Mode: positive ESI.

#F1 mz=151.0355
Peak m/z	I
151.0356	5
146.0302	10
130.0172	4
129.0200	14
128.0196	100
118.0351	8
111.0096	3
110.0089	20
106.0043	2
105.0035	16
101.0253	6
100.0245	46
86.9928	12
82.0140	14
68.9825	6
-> Probably not a sample metabolite as such: magnesium adduct ion, MgC5H7N2O2+. Confidence 0.79. Observed at 154 s.

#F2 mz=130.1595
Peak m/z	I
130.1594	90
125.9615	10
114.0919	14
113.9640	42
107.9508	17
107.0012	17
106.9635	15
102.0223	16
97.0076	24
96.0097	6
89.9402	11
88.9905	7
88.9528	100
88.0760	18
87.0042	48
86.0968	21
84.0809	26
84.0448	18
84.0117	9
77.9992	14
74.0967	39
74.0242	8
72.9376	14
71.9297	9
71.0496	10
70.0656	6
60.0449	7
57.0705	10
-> Tentative composition C8H20N+. A better scan would help confirm this. Some main peaks are unassigned, so the spectrum may be mixed. Observed at 154 s.

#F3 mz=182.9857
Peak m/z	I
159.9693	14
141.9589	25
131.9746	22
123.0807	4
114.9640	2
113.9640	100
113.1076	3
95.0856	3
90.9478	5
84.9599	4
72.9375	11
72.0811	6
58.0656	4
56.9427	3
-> Likely inorganic or metal-containing ion. Confidence 0.80. Observed at 155 s.

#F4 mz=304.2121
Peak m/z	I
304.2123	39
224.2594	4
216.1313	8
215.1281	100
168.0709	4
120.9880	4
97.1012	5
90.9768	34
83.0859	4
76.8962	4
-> C15H30NO5+; most likely C15H30NO5 as [M]+. No structure assigned. A better scan would help confirm this. Confidence 0.74. Observed at 156 s.
Fragment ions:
  304.2123 C15H30NO5+ precursor
  215.1281 C11H19O4+ (loss of C4H11NO)
  97.1012 C7H13+
Ranked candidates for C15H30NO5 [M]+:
  C[N+](C)(CCO)CCOC(=O)CCCCCCCC(=O)O (in silico) 0.13
  something else 0.87

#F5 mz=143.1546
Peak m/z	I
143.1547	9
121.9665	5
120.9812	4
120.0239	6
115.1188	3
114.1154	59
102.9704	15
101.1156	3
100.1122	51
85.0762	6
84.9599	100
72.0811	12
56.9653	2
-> C8H19N2+; most likely C8H18N2 as [M+H]+. No structure assigned. Confidence 0.75. Observed at 158 s.
Fragment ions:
  143.1547 C8H19N2+ precursor
  100.1122 C6H14N+ (loss of C2H5N)
  85.0762 C4H9N2+ (loss of C4H10)
  72.0811 C4H10N+ (loss of C4H9N)

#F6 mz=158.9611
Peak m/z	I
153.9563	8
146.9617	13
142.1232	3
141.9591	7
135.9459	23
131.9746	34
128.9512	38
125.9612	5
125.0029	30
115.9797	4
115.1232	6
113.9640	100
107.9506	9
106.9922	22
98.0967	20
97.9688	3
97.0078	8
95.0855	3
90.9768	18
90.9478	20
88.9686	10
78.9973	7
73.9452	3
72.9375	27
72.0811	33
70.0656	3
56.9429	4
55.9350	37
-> Likely inorganic or metal-containing ion. Confidence 0.80. Observed at 158 s.

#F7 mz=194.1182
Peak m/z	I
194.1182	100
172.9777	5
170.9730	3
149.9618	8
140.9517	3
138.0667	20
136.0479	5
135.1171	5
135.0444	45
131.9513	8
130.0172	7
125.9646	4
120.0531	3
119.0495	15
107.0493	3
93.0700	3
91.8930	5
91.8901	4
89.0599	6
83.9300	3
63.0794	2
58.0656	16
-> Tentative composition C11H16NO2+. Confidence 0.62. Observed at 163 s.
Fragment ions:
  194.1182 C11H16NO2+ precursor
  135.1171 C10H15+ (loss of CHNO2)
  135.0444 C8H7O2+ (loss of C3H9N)
  119.0495 C8H7O+ (loss of C3H9NO)
  107.0493 C7H7O+ (loss of C4H9NO)
  93.0700 C7H9+
  58.0656 C3H8N+
Ranked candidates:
  (3-carboxyphenyl)methyl-trimethylazanium, C[N+](C)(C)Cc1cccc(C(=O)O)c1 as [M]+ 0.34
  (4-carboxyphenyl)methyl-trimethylazanium, C[N+](C)(C)Cc1ccc(C(=O)O)cc1 as [M]+ 0.12
  1,3-Benzodioxolylbutanamine, CCC(N)Cc1ccc2c(c1)OCO2 as [M+H]+ 0.05
  something else 0.49

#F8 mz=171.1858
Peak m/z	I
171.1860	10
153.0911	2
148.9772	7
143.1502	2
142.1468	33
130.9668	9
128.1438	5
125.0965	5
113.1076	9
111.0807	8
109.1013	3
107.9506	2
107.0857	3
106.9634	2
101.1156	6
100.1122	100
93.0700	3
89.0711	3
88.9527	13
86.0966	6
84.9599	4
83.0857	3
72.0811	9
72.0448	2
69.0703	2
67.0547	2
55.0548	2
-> C10H23N2+; most likely C10H22N2 as [M+H]+. No structure assigned. Confidence 0.87. Observed at 165 s.
Fragment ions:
  171.1860 C10H23N2+ precursor
  128.1438 C8H18N+ (loss of C2H5N)
  113.1076 C6H13N2+ (loss of C4H10)
  100.1122 C6H14N+ (loss of C4H9N)
  86.0966 C5H12N+ (loss of C5H11N)
  72.0811 C4H10N+ (loss of C6H13N)
Ranked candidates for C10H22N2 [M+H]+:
  N,N,N',N'-tetraethylethene-1,2-diamine, CCN(C=CN(CC)CC)CC 0.17
  something else 0.83

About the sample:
Sample origin: Homo sapiens
Mass spectrometer: Q Exactive
Material: serum
Dataset: U19 T1000 Serum Untargeted Metabolomics
